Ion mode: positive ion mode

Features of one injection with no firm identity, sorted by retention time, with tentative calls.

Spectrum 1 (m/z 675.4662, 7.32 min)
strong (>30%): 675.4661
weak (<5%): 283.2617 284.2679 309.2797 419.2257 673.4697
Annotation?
Tentative composition C34H68NaO11+. This scan alone may not settle the call.

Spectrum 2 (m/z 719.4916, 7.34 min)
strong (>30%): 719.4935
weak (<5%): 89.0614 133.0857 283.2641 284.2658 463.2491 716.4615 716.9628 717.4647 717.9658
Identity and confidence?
Tentative composition C36H72NaO12+.

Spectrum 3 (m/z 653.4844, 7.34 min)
strong (>30%): 283.2637 [C18H35O2+]
medium (5-30%): 133.0863 [C6H13O3+] 284.2660 653.4847 [precursor]
weak (<5%): 89.0586 177.1103 184.0730 221.1392 309.2836 650.4300 650.9266
What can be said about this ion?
Tentative composition C34H69O11+. This scan alone may not settle the call. Confidence 0.78.
Structure candidates for C34H68O11 [M+H]+, most likely first: CCCCCCCCCCCCCCCC(=O)OCCOCCOCCOCCOCCOCCOCCOCCOCCO, p=0.10 | none of these, p=0.90

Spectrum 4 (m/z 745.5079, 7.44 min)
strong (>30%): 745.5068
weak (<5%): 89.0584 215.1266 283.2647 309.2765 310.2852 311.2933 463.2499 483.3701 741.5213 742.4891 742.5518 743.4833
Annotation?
Tentative composition C38H74NaO12+.

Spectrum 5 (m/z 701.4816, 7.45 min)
strong (>30%): 701.4812 [precursor]
weak (<5%): 215.1287 [C11H19O4+] 309.2777 310.2830 311.2926 419.2284 [C20H35O9+] 699.4578
Which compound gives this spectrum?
[M+Na]+ of C36H70O11; a weak lead is CCCCCCCCC=CCCCCCCCC(=O)OCCOCCOCCOCCOCCOCCOCCOCCOCCO or something close to it. Confidence 0.64.
Structure candidates for C36H70O11 [M+Na]+, most likely first: CCCCCCCCC=CCCCCCCCC(=O)OCCOCCOCCOCCOCCOCCOCCOCCOCCO, p=0.64 | none of these, p=0.36

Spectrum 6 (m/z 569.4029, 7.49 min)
strong (>30%): 569.4023 [precursor]
weak (<5%): 89.0612 133.0850 309.2784 [C20H37O2+] 311.2952 [C20H39O2+] 551.4578 567.3785
What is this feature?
Tentative composition C30H58NaO8+. This scan alone may not settle the call. Confidence 0.82.
Structure candidates for C30H58O8 [M+Na]+, most likely first: CCCCCCCCC=CCCCCCCCC(=O)OCCOCCOCCOCCOCCOCCO, p=0.26 | none of these, p=0.74

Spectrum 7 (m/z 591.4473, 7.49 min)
strong (>30%): 309.2794 [C20H37O2+]
medium (5-30%): 89.0592 133.0860 310.2823 311.2920 588.4519 591.4465 [precursor]
weak (<5%): 177.1139 589.4462
Which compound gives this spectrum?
C32H63O9+; most likely C32H62O9 as [M+H]+. No structure assigned. Class: Fatty Acyls. Confidence 0.84.
Structure candidates for C32H62O9 [M+H]+, most likely first: CCCCCCCCC=CCCCCCCCC(=O)OCCOCCOCCOCCOCCOCCOCCO (in silico), p=0.18 | none of these, p=0.82

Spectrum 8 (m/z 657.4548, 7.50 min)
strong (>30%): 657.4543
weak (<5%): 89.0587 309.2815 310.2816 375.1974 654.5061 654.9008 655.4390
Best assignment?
Tentative composition C34H66NaO10+. This scan alone may not settle the call.

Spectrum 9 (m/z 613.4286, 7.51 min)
strong (>30%): 613.4293 [precursor]
weak (<5%): 215.1314 309.2793 [C20H37O2+] 311.2937 [C20H39O2+] 331.1743 427.3560 [C29H47O2+]
Identity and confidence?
Tentative composition C32H62NaO9+. This scan alone may not settle the call. Confidence 0.82.

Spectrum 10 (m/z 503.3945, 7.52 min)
strong (>30%): 309.2783 [C20H37O2+]
medium (5-30%): 310.2830 313.2742 [C19H37O3+]
weak (<5%): 125.0974 133.0847 189.1104 227.1282 245.1367 311.2882 483.3710 500.3656
Which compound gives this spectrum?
C28H55O7+; most likely C28H54O7 as [M+H]+. No structure assigned. Another ion of the same compound would help confirm this. Confidence 0.85.

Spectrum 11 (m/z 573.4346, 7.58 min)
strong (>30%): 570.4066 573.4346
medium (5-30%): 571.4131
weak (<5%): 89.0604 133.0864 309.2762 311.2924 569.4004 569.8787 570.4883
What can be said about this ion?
Tentative composition C32H61O8+. This scan alone may not settle the call.

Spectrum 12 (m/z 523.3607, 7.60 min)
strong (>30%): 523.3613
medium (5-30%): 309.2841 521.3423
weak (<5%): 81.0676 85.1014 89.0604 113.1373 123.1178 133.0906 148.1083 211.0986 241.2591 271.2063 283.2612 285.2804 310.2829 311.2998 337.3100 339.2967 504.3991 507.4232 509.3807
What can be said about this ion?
Tentative composition C28H52NaO7+. This scan alone may not settle the call.

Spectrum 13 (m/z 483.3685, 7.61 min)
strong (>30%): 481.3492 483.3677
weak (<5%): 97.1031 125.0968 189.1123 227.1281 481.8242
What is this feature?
Tentative composition C28H51O6+. This scan alone may not settle the call.

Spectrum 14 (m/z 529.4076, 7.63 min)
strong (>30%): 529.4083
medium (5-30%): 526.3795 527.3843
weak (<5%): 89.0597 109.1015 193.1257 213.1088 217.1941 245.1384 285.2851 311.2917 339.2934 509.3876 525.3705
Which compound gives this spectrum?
Tentative composition C28H58NaO7+. Another ion of the same compound would help confirm this.

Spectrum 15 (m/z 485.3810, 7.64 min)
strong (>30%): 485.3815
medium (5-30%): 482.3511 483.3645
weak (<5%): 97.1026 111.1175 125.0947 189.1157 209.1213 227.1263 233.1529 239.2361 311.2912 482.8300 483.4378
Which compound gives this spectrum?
Tentative composition C26H54NaO6+. This scan alone may not settle the call.
